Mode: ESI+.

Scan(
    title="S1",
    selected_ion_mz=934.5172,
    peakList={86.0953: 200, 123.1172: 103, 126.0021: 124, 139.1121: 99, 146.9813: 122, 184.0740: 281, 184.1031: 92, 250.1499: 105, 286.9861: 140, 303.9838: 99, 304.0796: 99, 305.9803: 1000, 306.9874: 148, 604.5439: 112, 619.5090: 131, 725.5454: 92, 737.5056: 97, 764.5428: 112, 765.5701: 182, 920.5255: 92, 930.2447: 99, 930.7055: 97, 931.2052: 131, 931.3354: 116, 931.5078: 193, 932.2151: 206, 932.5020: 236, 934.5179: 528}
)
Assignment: Fragments with one fitting formula: 139.1121 C9H15O+, 123.1172 C9H15+. No formula scored well. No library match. Elutes at 12.7 min.

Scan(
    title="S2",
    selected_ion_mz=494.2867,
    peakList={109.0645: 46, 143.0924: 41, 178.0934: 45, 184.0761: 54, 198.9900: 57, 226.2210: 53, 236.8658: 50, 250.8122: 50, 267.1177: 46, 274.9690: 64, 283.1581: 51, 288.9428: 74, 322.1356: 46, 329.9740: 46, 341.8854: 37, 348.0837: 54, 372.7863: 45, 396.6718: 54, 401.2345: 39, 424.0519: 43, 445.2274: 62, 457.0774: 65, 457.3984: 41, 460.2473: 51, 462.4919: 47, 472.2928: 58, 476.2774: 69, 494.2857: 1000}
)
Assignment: Neutral losses: H2O to 476.2774. Fragments with one fitting formula: 143.0924 C5H11N4O+. No formula scored well. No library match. Elutes at 5.6 min.

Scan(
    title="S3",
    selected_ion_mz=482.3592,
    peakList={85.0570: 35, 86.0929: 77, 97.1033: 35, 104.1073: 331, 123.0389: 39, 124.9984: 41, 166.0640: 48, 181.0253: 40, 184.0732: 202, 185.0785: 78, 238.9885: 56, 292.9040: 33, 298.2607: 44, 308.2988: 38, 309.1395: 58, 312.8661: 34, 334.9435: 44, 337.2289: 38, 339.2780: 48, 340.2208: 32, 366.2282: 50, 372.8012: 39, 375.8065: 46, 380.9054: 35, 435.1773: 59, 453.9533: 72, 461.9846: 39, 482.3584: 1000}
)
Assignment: The ion is C24H53NO6P+. This scan alone may not settle the call. Elutes at 7.5 min.

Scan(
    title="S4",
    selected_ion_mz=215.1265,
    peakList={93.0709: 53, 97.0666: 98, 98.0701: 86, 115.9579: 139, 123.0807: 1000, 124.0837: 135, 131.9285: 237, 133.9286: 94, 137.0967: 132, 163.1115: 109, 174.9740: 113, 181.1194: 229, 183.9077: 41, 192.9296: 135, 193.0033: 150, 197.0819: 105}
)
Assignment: Fragments with one fitting formula: 137.0967 C9H13O+, 123.0807 C8H11O+. No formula scored well. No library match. Elutes at 3.6 min.

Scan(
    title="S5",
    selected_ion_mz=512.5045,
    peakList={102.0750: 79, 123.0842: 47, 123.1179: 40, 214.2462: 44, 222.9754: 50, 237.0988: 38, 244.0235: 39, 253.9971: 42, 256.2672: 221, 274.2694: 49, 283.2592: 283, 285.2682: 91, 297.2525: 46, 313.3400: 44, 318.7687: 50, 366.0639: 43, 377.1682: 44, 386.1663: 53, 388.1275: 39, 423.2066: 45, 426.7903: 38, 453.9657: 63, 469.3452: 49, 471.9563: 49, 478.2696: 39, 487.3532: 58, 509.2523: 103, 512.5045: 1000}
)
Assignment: Tentative composition C32H66NO3+. Elutes at 12.4 min.

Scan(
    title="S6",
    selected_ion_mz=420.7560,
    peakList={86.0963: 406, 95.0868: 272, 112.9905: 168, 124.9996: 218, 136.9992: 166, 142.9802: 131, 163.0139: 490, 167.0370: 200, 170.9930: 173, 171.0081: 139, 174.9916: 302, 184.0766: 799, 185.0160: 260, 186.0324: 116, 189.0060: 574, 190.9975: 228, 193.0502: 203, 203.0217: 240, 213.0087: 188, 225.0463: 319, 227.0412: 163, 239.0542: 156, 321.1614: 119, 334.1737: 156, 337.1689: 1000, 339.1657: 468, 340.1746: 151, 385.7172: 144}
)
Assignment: Fragments with one fitting formula: 86.0963 C5H12N+. No formula scored well. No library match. Elutes at 11.8 min.

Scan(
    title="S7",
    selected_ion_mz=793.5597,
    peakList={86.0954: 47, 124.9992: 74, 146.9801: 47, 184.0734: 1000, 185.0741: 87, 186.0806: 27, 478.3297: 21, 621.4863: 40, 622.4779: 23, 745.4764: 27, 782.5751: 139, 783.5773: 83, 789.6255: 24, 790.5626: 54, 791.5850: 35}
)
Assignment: Tentative composition C45H79NO8P+. Elutes at 10.2 min.

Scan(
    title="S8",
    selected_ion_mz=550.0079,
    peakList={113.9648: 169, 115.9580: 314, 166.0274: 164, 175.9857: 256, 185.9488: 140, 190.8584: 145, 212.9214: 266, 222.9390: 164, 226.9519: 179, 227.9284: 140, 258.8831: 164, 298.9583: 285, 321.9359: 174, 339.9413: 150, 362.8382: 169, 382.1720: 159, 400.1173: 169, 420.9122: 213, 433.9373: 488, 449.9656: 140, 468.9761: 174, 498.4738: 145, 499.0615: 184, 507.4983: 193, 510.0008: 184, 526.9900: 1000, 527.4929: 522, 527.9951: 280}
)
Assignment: Reads as inorganic or metal-containing ion. Elutes at 1.3 min.

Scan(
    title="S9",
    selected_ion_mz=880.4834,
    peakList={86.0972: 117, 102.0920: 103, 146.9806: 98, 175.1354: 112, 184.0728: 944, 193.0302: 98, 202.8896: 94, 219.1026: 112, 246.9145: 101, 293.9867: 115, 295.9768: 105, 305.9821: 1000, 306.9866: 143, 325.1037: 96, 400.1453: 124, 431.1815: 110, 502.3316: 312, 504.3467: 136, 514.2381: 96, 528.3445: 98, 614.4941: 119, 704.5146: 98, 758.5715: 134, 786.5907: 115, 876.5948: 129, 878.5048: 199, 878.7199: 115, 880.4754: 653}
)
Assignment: Fragments with one fitting formula: 102.0920 C5H12NO+, 86.0972 C5H12N+. No formula scored well. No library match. Elutes at 11.8 min.

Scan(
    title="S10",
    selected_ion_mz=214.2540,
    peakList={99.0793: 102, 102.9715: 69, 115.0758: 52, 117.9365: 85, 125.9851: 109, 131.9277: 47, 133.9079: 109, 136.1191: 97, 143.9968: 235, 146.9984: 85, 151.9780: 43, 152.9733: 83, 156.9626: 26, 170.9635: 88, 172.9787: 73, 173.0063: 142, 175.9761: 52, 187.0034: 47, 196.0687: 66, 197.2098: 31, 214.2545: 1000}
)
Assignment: Tentative composition C14H32N+. This scan alone may not settle the call. Elutes at 5.8 min.

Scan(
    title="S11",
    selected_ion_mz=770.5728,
    peakList={124.9985: 48, 184.0736: (1000, "C5H15NO4P+"), 185.0767: 105, 760.5781: 28, 767.5590: 21, 768.5830: 82, 770.5706: (320, "C43H81NO8P+ precursor")}
)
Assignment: The ion is C43H81NO8P+. Likely class: Glycerophospholipids. This scan alone may not settle the call. Elutes at 9.8 min.

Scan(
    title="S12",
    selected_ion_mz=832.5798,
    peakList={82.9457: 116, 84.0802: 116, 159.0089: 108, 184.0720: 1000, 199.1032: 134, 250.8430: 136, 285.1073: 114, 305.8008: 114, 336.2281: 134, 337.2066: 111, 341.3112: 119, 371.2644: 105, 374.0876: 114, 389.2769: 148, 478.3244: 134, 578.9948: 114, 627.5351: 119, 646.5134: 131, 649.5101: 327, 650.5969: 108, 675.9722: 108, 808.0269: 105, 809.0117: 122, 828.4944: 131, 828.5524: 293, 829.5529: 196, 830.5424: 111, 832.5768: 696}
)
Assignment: Fragments with one fitting formula: 84.0802 C5H10N+. No formula scored well. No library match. Elutes at 8.1 min.

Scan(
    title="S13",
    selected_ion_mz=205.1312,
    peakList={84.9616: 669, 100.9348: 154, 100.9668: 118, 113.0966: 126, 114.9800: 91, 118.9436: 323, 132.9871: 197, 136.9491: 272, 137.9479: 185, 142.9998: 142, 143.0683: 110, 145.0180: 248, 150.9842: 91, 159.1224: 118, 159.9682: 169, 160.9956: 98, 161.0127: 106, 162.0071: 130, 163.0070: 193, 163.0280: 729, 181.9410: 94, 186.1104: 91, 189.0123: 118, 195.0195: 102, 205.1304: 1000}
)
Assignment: Tentative composition C10H18N2NaO+. Another ion of the same compound would help confirm this. Some main peaks are unassigned, so the spectrum may be mixed. Elutes at 0.5 min.

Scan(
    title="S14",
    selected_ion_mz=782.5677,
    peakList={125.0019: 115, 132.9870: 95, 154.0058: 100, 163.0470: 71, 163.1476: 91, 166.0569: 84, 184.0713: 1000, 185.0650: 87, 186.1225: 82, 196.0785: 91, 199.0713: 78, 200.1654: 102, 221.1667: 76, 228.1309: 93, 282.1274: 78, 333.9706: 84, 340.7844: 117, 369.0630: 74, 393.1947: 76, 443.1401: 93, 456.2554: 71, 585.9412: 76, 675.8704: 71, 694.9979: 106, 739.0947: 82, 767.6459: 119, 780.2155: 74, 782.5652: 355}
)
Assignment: Tentative composition C44H81NO8P+. Elutes at 6.6 min.

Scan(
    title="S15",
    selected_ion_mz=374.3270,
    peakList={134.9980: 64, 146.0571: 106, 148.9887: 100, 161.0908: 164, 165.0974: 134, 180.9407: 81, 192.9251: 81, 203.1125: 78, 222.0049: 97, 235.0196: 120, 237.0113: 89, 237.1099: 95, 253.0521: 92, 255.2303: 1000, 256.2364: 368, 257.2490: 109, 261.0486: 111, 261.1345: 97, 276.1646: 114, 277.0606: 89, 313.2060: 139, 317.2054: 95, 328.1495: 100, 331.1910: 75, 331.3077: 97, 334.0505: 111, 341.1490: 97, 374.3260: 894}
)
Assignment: Tentative composition C21H44NO4+. Elutes at 6.7 min.

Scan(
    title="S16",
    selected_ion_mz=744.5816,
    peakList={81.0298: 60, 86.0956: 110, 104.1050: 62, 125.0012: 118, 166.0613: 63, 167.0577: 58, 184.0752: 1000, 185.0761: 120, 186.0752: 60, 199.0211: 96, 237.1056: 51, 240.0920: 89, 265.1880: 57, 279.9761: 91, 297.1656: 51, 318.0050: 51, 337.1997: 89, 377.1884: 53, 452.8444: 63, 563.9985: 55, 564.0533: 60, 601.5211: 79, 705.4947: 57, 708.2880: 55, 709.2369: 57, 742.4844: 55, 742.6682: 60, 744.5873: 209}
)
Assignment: Tentative composition C42H81NO7P+. What was isolated is the M+2 isotope of that ion. Elutes at 8.0 min.

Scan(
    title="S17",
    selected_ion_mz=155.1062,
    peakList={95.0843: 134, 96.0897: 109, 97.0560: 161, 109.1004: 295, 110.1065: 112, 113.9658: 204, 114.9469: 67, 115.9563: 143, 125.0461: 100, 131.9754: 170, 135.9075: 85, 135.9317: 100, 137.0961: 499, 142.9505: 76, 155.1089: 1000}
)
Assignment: Neutral losses: H2O to 137.0961, CH2O2 to 109.1004, C2H4O2 to 95.0843. No formula scored well. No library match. Elutes at 3.4 min.

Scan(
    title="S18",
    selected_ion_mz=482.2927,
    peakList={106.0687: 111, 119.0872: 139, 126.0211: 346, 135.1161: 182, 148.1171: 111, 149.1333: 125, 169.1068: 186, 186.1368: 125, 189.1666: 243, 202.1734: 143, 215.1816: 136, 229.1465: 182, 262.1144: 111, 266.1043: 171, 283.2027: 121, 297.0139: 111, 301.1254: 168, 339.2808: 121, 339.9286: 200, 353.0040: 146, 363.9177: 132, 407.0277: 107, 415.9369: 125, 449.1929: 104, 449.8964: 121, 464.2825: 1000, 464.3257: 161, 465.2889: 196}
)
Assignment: Neutral losses: H2O to 464.2825. Fragments with one fitting formula: 149.1333 C11H17+. No formula scored well. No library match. Elutes at 4.9 min.

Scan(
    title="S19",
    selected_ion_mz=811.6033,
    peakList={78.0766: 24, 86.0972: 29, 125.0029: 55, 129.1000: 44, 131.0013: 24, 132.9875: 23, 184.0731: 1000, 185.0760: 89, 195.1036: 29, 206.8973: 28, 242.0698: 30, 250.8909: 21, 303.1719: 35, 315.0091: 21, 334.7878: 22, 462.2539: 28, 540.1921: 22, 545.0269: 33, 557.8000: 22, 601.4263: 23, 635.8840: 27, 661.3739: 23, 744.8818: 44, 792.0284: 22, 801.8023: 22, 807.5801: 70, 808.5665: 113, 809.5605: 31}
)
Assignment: Probably PC 38:4, C46H84NO8P, as [M+H]+. What was isolated is the M+1 isotope of that ion. Elutes at 7.2 min.

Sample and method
MS platform: maXis 4G
Sample: run type: blank
Project: Nobel twin study blood plasma
